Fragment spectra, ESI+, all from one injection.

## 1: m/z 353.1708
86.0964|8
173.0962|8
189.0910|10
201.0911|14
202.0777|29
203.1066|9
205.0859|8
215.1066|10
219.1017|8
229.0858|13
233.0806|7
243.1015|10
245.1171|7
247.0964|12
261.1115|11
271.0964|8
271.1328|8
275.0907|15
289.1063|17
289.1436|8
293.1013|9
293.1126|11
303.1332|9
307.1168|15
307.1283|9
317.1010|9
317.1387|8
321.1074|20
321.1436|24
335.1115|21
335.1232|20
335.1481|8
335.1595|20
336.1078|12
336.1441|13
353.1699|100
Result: Reads as calcium adduct ion (CaC11H29N4O6+). Estimated probability 0.61. Retention 3.6 min.

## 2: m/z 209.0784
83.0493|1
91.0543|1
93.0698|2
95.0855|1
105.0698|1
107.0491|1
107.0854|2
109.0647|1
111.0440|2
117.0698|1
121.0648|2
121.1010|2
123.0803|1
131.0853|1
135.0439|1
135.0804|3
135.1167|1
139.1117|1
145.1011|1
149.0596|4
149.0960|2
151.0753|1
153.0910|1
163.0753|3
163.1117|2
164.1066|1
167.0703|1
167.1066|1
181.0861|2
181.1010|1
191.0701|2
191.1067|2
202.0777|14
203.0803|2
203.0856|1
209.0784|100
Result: Ion formula probably C9H14NaO4+. Retention 3.7 min.

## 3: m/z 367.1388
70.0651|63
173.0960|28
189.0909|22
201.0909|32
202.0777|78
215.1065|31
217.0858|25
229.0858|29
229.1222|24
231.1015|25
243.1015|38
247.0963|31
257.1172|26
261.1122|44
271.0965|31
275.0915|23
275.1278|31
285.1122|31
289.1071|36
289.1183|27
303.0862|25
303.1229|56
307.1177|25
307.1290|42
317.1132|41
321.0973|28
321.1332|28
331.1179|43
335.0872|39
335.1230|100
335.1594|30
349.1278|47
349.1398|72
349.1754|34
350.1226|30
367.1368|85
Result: Precursor loses H2O to 349.1278, 2 H2O to 331.1179, CH2O2 to 321.1332, CH2O2 + H2O to 303.1229. Small ions: 70.0651 C4H8N+. Commonly read as 70.0651 (proline immonium), though other structures fit. Formula: undetermined. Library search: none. Retention 3.7 min.

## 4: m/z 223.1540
59.0492|100 "C3H7O+"
103.0753|65 "C5H11O2+"
107.0854|6 "C8H11+"
111.0440|4 "C6H7O2+"
117.0698|4 "C9H9+"
121.0648|5 "C8H9O+"
123.0804|5
135.0804|10 "C9H11O+ loss of CH12O4"
149.0597|5
149.0961|8
159.0805|5
163.0390|6
163.0753|10
163.1118|6
177.0910|23
177.1274|5
191.0814|4
195.0652|5
195.1016|5
202.0777|15
205.0859|14
205.1223|7
223.1523|7 "C10H23O5+ precursor"
Result: [M+H]+ of C10H22O5; best candidate, uncertain: Tetraglyme, COCCOCCOCCOCCOC. Estimated probability 0.51. Retention 3.5 min.
Ranked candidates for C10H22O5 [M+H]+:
- Tetraglyme, COCCOCCOCCOCCOC: 51%
- none of these: 49%

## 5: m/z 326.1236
86.0600|9 "C4H8NO+"
140.0705|10 "C7H10NO2+"
166.0863|16 "C9H12NO2+"
175.1117|11 "C12H15O+"
202.0777|36
202.0863|9
202.1226|19 "C13H16NO+"
203.1066|10 "C13H15O2+"
206.0811|11 "C11H12NO3+"
212.0918|13 "C10H14NO4+"
219.1016|8 "C13H15O3+"
220.0969|14 "C12H14NO3+"
220.1332|11 "C13H18NO2+"
230.1176|10 "C14H16NO2+ loss of CH4O5"
234.1127|13 "C13H16NO3+ loss of C2H4O4"
248.0918|28 "C13H14NO4+ loss of C2H6O3"
248.1282|16 "C14H18NO3+ loss of CH2O4"
262.1075|16 "C14H16NO4+ loss of CH2O2 + H2O"
262.1437|25
266.1024|36 "C13H16NO5+ loss of C2H4O2"
266.1386|17
276.0866|15 "C14H14NO5+ loss of CH6O2"
276.1229|17
280.1180|25 "C14H18NO5+ loss of CH2O2"
280.1543|34
281.1021|35 "C14H17O6+ loss of CH3NO"
290.1021|14 "C15H16NO5+ loss of 2 H2O"
290.1386|9
294.0973|26 "C14H16NO6+ loss of CH4O"
294.1339|15
308.1128|47 "C15H18NO6+ loss of H2O"
308.1494|35
308.1857|16
309.0973|14 "C15H17O7+ loss of NH3"
309.1334|13
326.1236|100 "C15H20NO7+ precursor"
Result: Ion formula probably C15H20NO7+. Estimated probability 0.72. Retention 3.6 min.

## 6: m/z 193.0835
59.0492|15 "C3H7O+"
81.0699|4 "C6H9+"
91.0542|9 "C7H7+"
93.0699|9 "C7H9+"
95.0491|6 "C6H7O+ loss of C3H7NaO2"
95.0854|6 "C7H11+ loss of C2H3NaO3"
105.0698|16 "C8H9+ loss of CH5NaO3"
107.0855|8 "C8H11+ loss of CH3NaO3"
109.0648|6 "C7H9O+ loss of C2H5NaO2"
109.1011|4 "C8H13+ loss of CHNaO3"
119.0491|4 "C8H7O+ loss of CH7NaO2"
119.0855|24 "C9H11+ loss of H3NaO3"
121.0648|4 "C8H9O+ loss of CH5NaO2"
121.1011|5
123.0440|4 "C7H7O2+ loss of C2H7NaO"
123.0804|12
133.0648|20 "C9H9O+ loss of H5NaO2"
133.1012|19
135.0804|10 "C9H11O+ loss of H3NaO2"
137.0597|6 "C8H9O2+ loss of CH5NaO"
137.0961|4
147.0441|4
147.0553|9
147.0805|24
147.1168|14
149.0961|4
151.0754|15 "C9H11O2+ loss of H3NaO"
151.1118|10
161.0597|7
161.0710|4
161.0959|4
165.0547|7
165.0910|17
175.0753|10
175.1118|9
193.0837|100 "C9H14NaO3+ precursor"
Result: Ion C9H14NaO3+, likely [M+Na]+ of C9H14O3; structure open. Estimated probability 0.78. Retention 3.7 min.

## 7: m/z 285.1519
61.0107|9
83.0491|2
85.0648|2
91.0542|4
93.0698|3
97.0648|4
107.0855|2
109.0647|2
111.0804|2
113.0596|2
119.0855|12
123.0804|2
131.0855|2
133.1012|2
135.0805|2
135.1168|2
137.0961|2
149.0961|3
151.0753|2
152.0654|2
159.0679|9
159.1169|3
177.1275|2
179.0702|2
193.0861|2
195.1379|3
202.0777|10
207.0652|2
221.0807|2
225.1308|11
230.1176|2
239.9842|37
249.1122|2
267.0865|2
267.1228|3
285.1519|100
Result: Ion formula probably C15H25O3S+. This scan alone may not settle the call. Retention 3.6 min.

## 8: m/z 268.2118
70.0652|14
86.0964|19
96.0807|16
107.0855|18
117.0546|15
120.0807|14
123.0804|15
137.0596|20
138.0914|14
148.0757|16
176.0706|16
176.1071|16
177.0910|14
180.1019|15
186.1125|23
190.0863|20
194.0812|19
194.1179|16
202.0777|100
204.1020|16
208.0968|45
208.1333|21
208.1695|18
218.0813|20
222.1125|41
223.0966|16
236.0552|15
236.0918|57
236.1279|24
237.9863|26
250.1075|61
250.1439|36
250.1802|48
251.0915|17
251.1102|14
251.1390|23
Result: Ion formula probably C12H30NO5+. This scan alone may not settle the call. Retention 3.5 min.

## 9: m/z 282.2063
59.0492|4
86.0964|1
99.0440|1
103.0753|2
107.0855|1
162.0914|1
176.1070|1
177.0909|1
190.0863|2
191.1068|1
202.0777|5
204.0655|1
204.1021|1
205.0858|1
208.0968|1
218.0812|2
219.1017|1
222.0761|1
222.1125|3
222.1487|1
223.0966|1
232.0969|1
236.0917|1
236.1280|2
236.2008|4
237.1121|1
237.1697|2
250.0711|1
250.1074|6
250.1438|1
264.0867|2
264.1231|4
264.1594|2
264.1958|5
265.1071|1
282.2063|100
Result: Ion formula C16H28NO3+; adduct and structure open. This scan alone may not settle the call. Retention 3.5 min.

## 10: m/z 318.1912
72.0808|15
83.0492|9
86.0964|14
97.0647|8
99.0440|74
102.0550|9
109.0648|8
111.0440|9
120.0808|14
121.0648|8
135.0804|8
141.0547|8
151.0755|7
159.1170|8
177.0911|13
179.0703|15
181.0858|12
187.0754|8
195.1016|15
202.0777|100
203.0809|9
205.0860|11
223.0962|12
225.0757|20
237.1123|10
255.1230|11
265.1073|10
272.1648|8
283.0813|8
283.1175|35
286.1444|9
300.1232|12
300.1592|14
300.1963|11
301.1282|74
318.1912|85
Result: Ion formula probably C15H28NO6+. The call may need more than this one scan. Retention 3.7 min.

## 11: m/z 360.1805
70.0652|3 "C4H8N+"
72.0808|2 "C4H10N+"
83.0492|1 "C5H7O+"
84.0444|1 "C4H6NO+"
86.0965|7 "C5H12N+"
101.0597|1 "C5H9O2+"
102.0550|2 "C4H8NO2+"
109.0648|1 "C7H9O+"
116.0707|1 "C5H10NO2+"
177.0910|2 "C11H13O2+"
193.0860|1 "C11H13O3+"
199.1805|2
201.1233|4
202.0777|10
202.1073|1 "C9H16NO4+"
205.0860|1 "C12H13O3+"
219.1015|1 "C13H15O3+"
237.0759|1 "C12H13O5+"
251.0916|2 "C13H15O5+"
261.1122|2 "C15H17O4+ loss of C5H9NO"
265.1071|2 "C14H17O5+ loss of C6H9N"
279.0864|2
279.1226|3 "C15H19O5+ loss of C5H7N"
289.1074|1 "C16H17O5+ loss of C4H9N"
297.0967|3
297.1331|2
307.1177|4
325.0925|3
325.1285|5
342.1334|2
342.1431|2
342.1697|3 "C20H24NO4+ loss of H2O"
343.1026|1
343.1280|1
343.1401|2
360.1805|100 "C20H26NO5+ precursor"
Result: Ion formula probably C20H26NO5+. Another ion of the same compound would help confirm this. Estimated probability 0.53. Retention 3.6 min.

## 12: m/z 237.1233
57.0335|5 "C3H5O+"
59.0492|54 "C3H7O+"
81.0699|5 "C6H9+"
95.0855|6 "C7H11+"
96.0807|5 "C6H10N+"
103.0753|9 "C5H11O2+"
105.0698|5 "C8H9+"
107.0854|9 "C8H11+"
114.0913|13 "C6H12NO+"
115.0946|9
120.0807|33 "C8H10N+"
121.0647|6 "C8H9O+"
121.1011|5
124.0756|9 "C7H10NO+"
135.0804|7 "C9H11O+"
149.0960|6 "C10H13O+ loss of C2H4N2O2"
163.0753|7 "C10H11O2+ loss of C2H6N2O"
163.1118|6 "C11H15O+ loss of CH2N2O2"
164.1070|20 "C10H14NO+ loss of C2H3NO2"
173.0960|5
177.0546|6 "C10H9O3+ loss of C2H8N2"
177.0910|10 "C11H13O2+ loss of CH4N2O"
177.1022|15 "C10H13N2O+ loss of C2H4O2"
179.1067|5 "C11H15O2+ loss of CH2N2O"
180.1019|21 "C10H14NO2+ loss of C2H3NO"
191.0704|6 "C11H11O3+ loss of CH6N2"
191.1066|10
192.1018|19 "C11H14NO2+ loss of CH3NO"
202.0777|31
209.1727|5
218.1537|5
219.1018|11
219.1127|12 "C12H15N2O2+ loss of H2O"
219.1572|100
220.0970|5 "C12H14NO3+ loss of NH3"
237.1233|74 "C12H17N2O3+ precursor"
Result: Ion C12H17N2O3+, likely [M+H]+ of C12H16N2O3; structure open. Estimated probability 0.96. Retention 3.5 min.

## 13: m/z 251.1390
59.0492|5 "C3H7O+"
72.0808|5 "C4H10N+"
86.0964|5 "C5H12N+"
120.0807|74 "C8H10N+"
163.0753|6 "C10H11O2+ loss of C3H8N2O"
180.1019|100 "C10H14NO2+ loss of C3H5NO"
191.1179|6 "C11H15N2O+ loss of C2H4O2"
202.0777|7
251.1391|12 "C13H19N2O3+ precursor"
Result: [M+H]+ of C13H18N2O3; a weak lead is COC(=O)C(Cc1ccccc1)NC(=O)C(C)N or something close to it. Likely class: Carboxylic acids and derivatives. Estimated probability 0.51. Retention 3.6 min.
Ranked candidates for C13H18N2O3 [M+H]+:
- COC(=O)C(Cc1ccccc1)NC(=O)C(C)N: 51%
- none of these: 49%

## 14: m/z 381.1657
173.0960|11 "C12H13O+"
201.0910|17 "C13H13O2+"
202.0777|56
205.1222|11 "C13H17O2+"
215.1067|11 "C14H15O2+"
229.0858|12 "C14H13O3+"
229.1221|13 "C15H17O2+"
231.1016|11 "C14H15O3+"
243.1014|13 "C15H15O3+"
257.0808|15 "C15H13O4+"
257.1172|13 "C16H17O3+"
271.0961|13 "C16H15O4+"
273.1122|13 "C16H17O4+"
275.0911|11 "C15H15O5+"
275.1273|11 "C16H19O4+"
285.1118|11 "C17H17O4+ loss of CH8N2O3"
289.1067|19 "C16H17O5+ loss of C2H8N2O2"
299.1278|15
303.0859|13 "C16H15O6+ loss of C2H10N2O"
303.1223|12 "C17H19O5+ loss of CH6N2O2"
317.1014|18 "C17H17O6+ loss of CH8N2O"
317.1379|19
321.0964|11 "C16H17O7+ loss of C2H8N2"
321.1443|14 "C16H21N2O5+ loss of C2H4O2"
331.1285|16 "C17H19N2O5+ loss of CH6O2"
335.1120|17 "C17H19O7+ loss of CH6N2"
335.1483|12
345.0970|13
345.1326|15
349.1393|34 "C17H21N2O6+ loss of CH4O"
363.1063|20
363.1190|13
363.1428|18
363.1549|37 "C18H23N2O6+ loss of H2O"
364.1383|18 "C18H22NO7+ loss of NH3"
381.1653|100 "C18H25N2O7+ precursor"
Result: Ion formula C18H25N2O7+; adduct and structure open. This scan alone may not settle the call. Estimated probability 0.94. Retention 3.6 min.

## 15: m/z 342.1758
59.0492|12 "C3H7O+"
103.0389|28 "C4H7O3+"
103.0753|8 "C5H11O2+"
117.0546|100 "C5H9O3+"
161.0808|5 "C7H13O4+"
202.0777|15
261.1122|4
307.1177|7
324.1076|5
324.1443|5
325.1289|5
Result: [M+NH4]+ of C13H24O9; best candidate, uncertain: COC(=O)COCCOCCOCCOCCOCC(=O)O. Estimated probability 0.55. Retention 3.6 min.
Ranked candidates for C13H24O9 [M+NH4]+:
- COC(=O)COCCOCCOCCOCCOCC(=O)O: 55%
- none of these: 45%

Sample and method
Source given for the study: environmental samples
Preparation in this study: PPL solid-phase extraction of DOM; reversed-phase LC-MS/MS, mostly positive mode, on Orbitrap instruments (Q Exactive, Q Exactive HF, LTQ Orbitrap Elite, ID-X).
Material: algae extract 5% in marine DOM
Extract: PPL solid-phase extraction
Method: laboratory 19
Project: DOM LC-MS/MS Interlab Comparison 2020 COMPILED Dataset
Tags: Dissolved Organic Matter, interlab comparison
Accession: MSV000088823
